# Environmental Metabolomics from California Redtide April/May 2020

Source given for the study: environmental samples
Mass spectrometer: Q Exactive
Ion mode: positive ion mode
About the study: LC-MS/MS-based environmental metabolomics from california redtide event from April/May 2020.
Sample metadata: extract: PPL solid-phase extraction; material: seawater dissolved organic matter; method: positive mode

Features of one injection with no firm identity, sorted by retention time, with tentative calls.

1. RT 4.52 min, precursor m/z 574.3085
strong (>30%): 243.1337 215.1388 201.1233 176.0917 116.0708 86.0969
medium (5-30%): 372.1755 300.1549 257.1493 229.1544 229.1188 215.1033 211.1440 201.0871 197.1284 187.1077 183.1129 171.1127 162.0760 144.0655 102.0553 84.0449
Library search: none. Ranked ion formulas (unconfirmed): C25H44N5O10+ (score 0.08, explains 100%). Fragments with one fitting formula: 171.1127 C8H15N2O2+, 144.0655 C6H10NO3+, 116.0708 C5H10NO2+, 102.0553 C4H8NO2+, 86.0969 C5H12N+, 84.0449 C4H6NO+. Often a marker: 86.0969 (leucine or isoleucine immonium), 84.0449 (glutamate or glutamine fragment); isomers are possible.

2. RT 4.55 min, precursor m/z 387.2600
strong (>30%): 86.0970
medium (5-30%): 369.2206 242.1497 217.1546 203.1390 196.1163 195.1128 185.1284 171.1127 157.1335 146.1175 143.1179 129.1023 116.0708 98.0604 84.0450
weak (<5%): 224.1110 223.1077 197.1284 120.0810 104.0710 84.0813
Fragment formulas: 171.1127 C8H15N2O2+, 146.1175 C7H16NO2+, 143.1179 C7H15N2O+, 86.0970 C5H12N+. Ion C18H35N4O5+, likely [M+H]+ of C18H34N4O5; structure open.

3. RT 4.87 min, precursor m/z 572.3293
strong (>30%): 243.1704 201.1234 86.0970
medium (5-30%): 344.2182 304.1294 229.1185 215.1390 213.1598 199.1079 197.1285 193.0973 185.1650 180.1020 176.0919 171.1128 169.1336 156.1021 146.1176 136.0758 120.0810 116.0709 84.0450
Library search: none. Ranked ion formulas (unconfirmed): C26H46N5O9+ (score 0.38, explains 100%). Fragments with one fitting formula: 171.1128 C8H15N2O2+, 169.1336 C9H17N2O+, 146.1176 C7H16NO2+, 136.0758 C8H10NO+, 120.0810 C8H10N+, 116.0709 C5H10NO2+, 86.0970 C5H12N+, 84.0450 C4H6NO+. Often a marker: 86.0970 (leucine or isoleucine immonium); isomers are possible.
